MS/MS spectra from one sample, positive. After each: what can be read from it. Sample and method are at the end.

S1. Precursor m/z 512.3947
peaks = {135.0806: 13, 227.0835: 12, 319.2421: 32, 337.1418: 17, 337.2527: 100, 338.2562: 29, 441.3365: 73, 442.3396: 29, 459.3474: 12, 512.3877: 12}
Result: The ion is C29H54NO6+. Some main peaks are unassigned, so the spectrum may be mixed. It comes off at 13.7 min.

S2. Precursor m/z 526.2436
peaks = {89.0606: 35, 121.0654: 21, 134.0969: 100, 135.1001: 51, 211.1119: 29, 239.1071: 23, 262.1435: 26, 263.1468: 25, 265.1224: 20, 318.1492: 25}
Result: Low-mass fragments fit 134.0969 C9H12N+, 121.0654 C8H9O+, 89.0606 C4H9O2+. Often a marker: 89.0606 (polyethylene glycol unit); isomers are possible. It comes off at 13.8 min.

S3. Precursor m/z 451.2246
peaks = {89.0606: 41, 135.0809: (58, "C9H11O+"), 145.1226: (36, "C8H17O2+"), 155.0704: (36, "C8H11O3+"), 163.1330: (49, "C8H19O3+"), 217.1071: (14, "C10H17O5+"), 227.0834: (100, "C12H16ClO2+"), 229.0802: 24, 317.1966: 16, 381.3150: 13}
Result: [M+H]+ of C25H35ClO5; a weak lead is CCCCOCC(O)COc1ccc(C(C)(C)c2ccc(OCC(O)CCl)cc2)cc1 or something close to it. Class: Benzene and substituted derivatives. (p = 0.51). It comes off at 13.8 min.
Ranked candidates for C25H35ClO5 [M+H]+: CCCCOCC(O)COc1ccc(C(C)(C)c2ccc(OCC(O)CCl)cc2)cc1, p=0.14; none of these, p=0.86

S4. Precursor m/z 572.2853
peaks = {86.0609: (25, "C4H8NO+"), 100.1128: (24, "C6H14N+"), 105.0706: (36, "C8H9+"), 170.0447: (16, "C7H8NO4+"), 211.1120: (22, "C15H15O+"), 213.1276: (61, "C15H17O+"), 239.1071: (41, "C16H15O2+"), 293.1532: (20, "C20H21O2+"), 485.3238: 100, 486.3283: 16}
Result: Tentative composition C31H42NO9+. (p = 0.79). It comes off at 13.8 min.

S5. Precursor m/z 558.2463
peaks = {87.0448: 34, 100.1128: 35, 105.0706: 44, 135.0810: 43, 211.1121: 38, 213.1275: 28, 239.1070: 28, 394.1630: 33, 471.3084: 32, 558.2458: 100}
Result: Low-mass fragments fit 105.0706 C8H9+, 100.1128 C6H14N+, 87.0448 C4H7O2+. It comes off at 13.8 min.

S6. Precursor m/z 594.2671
peaks = {100.1128: (26, "C6H14N+"), 227.0830: 30, 267.1357: (98, "C16H20NaO2+"), 310.3106: 47, 362.1735: (25, "C21H25NNaO3+"), 388.1521: (39, "C22H23NNaO4+"), 418.1614: 37, 436.1732: (100, "C23H27NNaO6+ loss of C8H14O3"), 437.1762: 29, 594.2655: (76, "C31H41NNaO9+ precursor")}
Result: Tentative composition C31H41NNaO9+. This ion alone may not settle the call. (p = 0.72). It comes off at 13.8 min.

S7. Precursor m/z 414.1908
peaks = {86.0972: (18, "C5H12N+"), 89.0606: 35, 100.1128: (42, "C6H14N+"), 165.0548: (100, "C9H9O3+"), 185.1329: (24, "C14H17+"), 211.1126: (29, "C15H15O+"), 213.1277: (39, "C15H17O+"), 233.0810: (44, "C13H13O4+ loss of C10H15NO2"), 239.1068: (52, "C16H15O2+ loss of C7H13NO4"), 336.1599: (32, "C21H22NO3+ loss of C2H6O3")}
Result: C23H28NO6+; most likely C23H27NO6 as [M+H]+. No structure assigned. (p = 0.81). It comes off at 13.8 min.

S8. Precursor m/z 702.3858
peaks = {84.0816: (100, "C5H10N+"), 95.0863: (9, "C7H11+"), 140.0712: (12, "C7H10NO2+"), 160.0759: (10, "C10H10NO+"), 200.1648: (11, "C11H22NO2+"), 311.2324: 12, 313.2741: (15, "C19H37O3+"), 339.2898: (22, "C21H39O3+"), 473.2280: (10, "C25H33N2O7+"), 665.3083: 18}
Result: Tentative composition C39H52N5O7+. (p = 0.51). It comes off at 13.7 min.

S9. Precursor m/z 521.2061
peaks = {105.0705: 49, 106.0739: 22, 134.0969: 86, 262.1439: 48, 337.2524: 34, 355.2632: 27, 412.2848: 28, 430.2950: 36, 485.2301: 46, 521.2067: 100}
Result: Neutral losses: HCl to 485.2301. Low-mass fragments fit 134.0969 C9H12N+, 105.0705 C8H9+. It comes off at 13.8 min.

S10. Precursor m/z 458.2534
peaks = {73.0294: (23, "C3H5O2+"), 89.0605: 39, 105.0706: (25, "C8H9+"), 133.0863: 25, 185.1328: (32, "C14H17+"), 213.1278: (100, "C15H17O+"), 214.1312: 21, 241.1223: (88, "C16H17O2+"), 273.1483: (25, "C17H21O3+ loss of C9H15NO3"), 337.2523: (26, "C24H33O+ loss of C2H3NO5")}
Result: Tentative composition C26H36NO6+. (p = 0.65). It comes off at 13.8 min.

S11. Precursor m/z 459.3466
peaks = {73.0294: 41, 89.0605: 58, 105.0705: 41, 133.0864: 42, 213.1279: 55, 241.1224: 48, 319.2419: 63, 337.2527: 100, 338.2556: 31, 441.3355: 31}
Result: Low-mass fragments fit 105.0705 C8H9+, 89.0605 C4H9O2+, 73.0294 C3H5O2+. Often a marker: 89.0605 (polyethylene glycol unit); isomers are possible. It comes off at 13.8 min.

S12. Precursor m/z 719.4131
peaks = {57.0710: (13, "C4H9+"), 71.0865: (14, "C5H11+"), 81.0708: (12, "C6H9+"), 83.0865: (13, "C6H11+"), 84.0816: (100, "C5H10N+"), 95.0862: (16, "C7H11+"), 259.1447: (13, "C15H19N2O2+"), 311.2318: 12, 577.5217: 14, 579.5358: 31}
Result: Tentative composition C39H55N6O7+. (p = 0.54). It comes off at 13.8 min.

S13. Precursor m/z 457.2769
peaks = {89.0606: (4, "C4H9O2+"), 100.1127: 4, 105.0706: (4, "C8H9+"), 185.1322: (4, "C14H17+"), 211.1123: (4, "C15H15O+"), 213.1278: (16, "C15H17O+"), 239.1065: 8, 241.1225: (13, "C16H17O2+"), 381.0611: 4, 457.2775: 100}
Result: [M+Na]+ of C22H42O8; best candidate, uncertain: Bis[2-(2-butoxyethoxy)ethyl] hexandioate, CCCCOCCOCCOC(=O)CCCCC(=O)OCCOCCOCCCC. This ion alone may not settle the call. (p = 0.63). It comes off at 13.8 min.

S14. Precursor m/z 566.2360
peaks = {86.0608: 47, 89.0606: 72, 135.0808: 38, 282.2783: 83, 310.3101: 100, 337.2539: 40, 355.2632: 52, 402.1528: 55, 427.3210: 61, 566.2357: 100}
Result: Low-mass fragments fit 89.0606 C4H9O2+, 86.0608 C4H8NO+. Often a marker: 89.0606 (polyethylene glycol unit); isomers are possible. It comes off at 13.7 min.

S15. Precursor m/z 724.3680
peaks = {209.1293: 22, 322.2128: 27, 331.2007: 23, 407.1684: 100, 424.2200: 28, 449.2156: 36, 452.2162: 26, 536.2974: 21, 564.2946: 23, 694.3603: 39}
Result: Neutral losses: CH2O to 694.3603. It comes off at 13.8 min.

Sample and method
Source: Fusarium fujikuroi
Mass spectrometer: Q Exactive
Sample metadata: medium: low-nitrogen ICI medium (6 mM NH4NO3); treatment: unconditioned medium control; material: culture extract
Dataset: Fusarium
